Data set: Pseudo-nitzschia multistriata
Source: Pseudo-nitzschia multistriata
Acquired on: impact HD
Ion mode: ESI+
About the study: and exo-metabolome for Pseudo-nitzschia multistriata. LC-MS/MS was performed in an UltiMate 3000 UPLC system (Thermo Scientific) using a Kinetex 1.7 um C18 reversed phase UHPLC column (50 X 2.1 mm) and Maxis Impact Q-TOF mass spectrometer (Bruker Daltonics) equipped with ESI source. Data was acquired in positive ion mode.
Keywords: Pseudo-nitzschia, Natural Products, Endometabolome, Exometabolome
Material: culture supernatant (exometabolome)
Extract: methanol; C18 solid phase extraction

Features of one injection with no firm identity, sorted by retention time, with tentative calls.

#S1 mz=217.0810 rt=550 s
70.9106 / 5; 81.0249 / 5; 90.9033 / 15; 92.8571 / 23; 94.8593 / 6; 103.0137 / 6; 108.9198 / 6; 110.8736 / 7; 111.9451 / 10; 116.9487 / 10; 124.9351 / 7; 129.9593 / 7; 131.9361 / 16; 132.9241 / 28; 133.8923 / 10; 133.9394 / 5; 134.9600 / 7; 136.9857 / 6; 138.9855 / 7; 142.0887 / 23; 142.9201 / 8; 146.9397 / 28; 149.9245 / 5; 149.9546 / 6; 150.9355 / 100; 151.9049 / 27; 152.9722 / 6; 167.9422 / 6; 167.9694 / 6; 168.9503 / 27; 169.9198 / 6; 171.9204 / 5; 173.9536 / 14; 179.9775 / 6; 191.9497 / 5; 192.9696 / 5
Likely inorganic or metal-containing ion. A better scan would help confirm this.

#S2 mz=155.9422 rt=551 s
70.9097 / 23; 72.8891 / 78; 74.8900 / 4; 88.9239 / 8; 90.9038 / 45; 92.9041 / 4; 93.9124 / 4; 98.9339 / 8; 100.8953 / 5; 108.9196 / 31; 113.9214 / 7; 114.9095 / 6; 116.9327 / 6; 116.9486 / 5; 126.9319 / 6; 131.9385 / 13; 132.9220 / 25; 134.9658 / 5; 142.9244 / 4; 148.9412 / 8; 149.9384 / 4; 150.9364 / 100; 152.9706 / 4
Likely inorganic or metal-containing ion.

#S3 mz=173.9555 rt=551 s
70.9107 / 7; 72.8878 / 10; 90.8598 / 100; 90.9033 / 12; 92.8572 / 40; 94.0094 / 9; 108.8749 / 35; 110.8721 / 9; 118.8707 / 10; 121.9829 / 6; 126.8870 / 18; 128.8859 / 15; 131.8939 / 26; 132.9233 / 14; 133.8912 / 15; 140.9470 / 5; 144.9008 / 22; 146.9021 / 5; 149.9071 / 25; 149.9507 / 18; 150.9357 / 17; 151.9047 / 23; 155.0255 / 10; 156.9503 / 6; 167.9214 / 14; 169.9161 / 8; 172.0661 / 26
Likely inorganic or metal-containing ion.

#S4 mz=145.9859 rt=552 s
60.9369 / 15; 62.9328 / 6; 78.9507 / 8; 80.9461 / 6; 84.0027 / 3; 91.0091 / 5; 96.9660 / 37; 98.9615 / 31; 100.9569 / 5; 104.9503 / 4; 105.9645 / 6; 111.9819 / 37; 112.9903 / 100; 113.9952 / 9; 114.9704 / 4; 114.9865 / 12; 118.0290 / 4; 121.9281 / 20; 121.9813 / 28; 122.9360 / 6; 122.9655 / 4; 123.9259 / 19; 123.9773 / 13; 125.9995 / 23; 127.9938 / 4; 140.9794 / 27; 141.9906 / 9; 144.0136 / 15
Likely inorganic or metal-containing ion.

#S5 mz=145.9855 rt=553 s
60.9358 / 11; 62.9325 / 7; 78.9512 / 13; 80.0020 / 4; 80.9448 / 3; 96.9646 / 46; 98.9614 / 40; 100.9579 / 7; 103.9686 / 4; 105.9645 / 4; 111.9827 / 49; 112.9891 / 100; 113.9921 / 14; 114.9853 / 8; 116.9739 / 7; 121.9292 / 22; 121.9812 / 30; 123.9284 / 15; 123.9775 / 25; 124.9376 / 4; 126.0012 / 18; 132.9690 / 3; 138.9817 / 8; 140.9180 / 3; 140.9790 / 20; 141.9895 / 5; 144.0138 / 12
Likely inorganic or metal-containing ion.

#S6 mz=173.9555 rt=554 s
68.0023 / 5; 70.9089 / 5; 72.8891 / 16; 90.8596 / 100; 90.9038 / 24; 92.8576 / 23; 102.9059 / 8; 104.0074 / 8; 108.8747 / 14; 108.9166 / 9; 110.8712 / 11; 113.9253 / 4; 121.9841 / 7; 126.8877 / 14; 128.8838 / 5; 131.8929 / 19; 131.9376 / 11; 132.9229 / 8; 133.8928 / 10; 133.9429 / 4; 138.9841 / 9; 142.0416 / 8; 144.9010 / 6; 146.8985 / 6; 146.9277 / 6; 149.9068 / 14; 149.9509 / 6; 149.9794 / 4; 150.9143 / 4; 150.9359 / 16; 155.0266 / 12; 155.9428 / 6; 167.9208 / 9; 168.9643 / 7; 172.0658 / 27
Likely inorganic or metal-containing ion.

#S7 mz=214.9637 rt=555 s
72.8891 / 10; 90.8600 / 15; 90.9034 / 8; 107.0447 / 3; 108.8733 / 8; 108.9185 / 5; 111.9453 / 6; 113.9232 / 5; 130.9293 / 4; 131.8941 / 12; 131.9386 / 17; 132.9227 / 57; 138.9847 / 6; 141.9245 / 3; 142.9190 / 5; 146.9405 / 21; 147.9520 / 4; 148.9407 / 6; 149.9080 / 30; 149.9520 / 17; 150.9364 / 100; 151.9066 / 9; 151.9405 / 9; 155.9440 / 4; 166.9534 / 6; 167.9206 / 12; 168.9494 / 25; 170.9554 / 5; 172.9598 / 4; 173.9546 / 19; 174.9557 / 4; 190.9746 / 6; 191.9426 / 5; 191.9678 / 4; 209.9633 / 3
Likely inorganic or metal-containing ion.

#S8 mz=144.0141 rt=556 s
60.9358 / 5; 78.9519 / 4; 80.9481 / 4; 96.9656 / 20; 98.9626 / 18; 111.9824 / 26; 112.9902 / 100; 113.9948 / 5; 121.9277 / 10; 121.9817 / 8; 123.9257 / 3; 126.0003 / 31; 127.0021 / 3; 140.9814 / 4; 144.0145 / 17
Likely inorganic or metal-containing ion.
